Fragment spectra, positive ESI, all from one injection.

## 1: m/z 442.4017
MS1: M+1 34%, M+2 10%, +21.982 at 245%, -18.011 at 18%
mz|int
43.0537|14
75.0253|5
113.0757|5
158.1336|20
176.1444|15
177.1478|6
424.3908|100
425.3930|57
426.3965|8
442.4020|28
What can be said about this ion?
Neutral losses: H2O to 424.3908. Fragments with one fitting formula: 43.0537 C3H7+. It comes off at 1207 s. Energy setting: 20.

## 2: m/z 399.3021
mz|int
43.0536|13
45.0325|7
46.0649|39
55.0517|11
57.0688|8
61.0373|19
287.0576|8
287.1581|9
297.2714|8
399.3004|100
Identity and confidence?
Fragments with one fitting formula: 57.0688 C4H9+, 46.0649 C2H8N+, 45.0325 C2H5O+, 43.0536 C3H7+. It comes off at 1209 s. Energy setting: 20.

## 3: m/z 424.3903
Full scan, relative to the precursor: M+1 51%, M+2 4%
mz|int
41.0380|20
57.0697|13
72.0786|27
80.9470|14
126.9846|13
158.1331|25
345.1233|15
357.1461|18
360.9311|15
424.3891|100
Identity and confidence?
Fragments with one fitting formula: 72.0786 C4H10N+, 57.0697 C4H9+, 41.0380 C3H5+. It comes off at 1216 s. Energy setting: 20.

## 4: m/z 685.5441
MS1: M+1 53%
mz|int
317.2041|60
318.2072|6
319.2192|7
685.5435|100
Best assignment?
Likely formula C45H74O3 ([M+Na]+, ion C45H74NaO3+). Likely class: Steroids and steroid derivatives. Estimated probability 0.79. It comes off at 1216 s. Energy setting: 20.
Annotated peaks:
685.5435 precursor
319.2192 C18H32NaO3+
317.2041 C18H30NaO3+

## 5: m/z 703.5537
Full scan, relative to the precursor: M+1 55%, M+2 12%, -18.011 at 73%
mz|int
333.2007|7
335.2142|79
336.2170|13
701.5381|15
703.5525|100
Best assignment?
Likely formula C45H76O4 ([M+Na]+, ion C45H76NaO4+). This scan alone may not settle the call. Estimated probability 0.70. It comes off at 1217 s. Energy setting: 20.
Annotated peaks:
703.5525 precursor
335.2142 C18H32NaO4+

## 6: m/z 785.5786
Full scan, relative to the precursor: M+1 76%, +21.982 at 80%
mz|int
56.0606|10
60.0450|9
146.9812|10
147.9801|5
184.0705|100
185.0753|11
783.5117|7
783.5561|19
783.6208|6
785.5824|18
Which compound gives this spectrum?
Best ion formula, uncertain: C43H82N2O8P+. Estimated probability 0.56. It comes off at 1218 s. Energy setting: 20.
Annotated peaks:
785.5824 precursor
184.0705 C5H15NO4P+
147.9801 C3H3NO4P+
60.0450 C2H6NO+

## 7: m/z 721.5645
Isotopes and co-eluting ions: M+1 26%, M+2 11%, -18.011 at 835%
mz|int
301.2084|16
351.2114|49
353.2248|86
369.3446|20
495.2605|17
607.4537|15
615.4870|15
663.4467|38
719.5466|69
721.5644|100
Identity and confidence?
Not annotated. It comes off at 1220 s. Energy setting: 20.

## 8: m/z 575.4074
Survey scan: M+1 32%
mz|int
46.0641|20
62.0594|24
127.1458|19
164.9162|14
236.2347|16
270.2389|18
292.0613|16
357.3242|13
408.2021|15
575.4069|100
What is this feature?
Fragments with one fitting formula: 127.1458 C9H19+, 62.0594 C2H8NO+, 46.0641 C2H8N+. It comes off at 1220 s. Energy setting: 20.

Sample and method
Source: Homo sapiens
Instrument: Bruker TIMS tof MS
Study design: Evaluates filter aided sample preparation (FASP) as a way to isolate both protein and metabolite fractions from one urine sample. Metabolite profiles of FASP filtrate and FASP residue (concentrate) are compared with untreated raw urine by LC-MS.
Extract: FASP filtrate
Material: urine
This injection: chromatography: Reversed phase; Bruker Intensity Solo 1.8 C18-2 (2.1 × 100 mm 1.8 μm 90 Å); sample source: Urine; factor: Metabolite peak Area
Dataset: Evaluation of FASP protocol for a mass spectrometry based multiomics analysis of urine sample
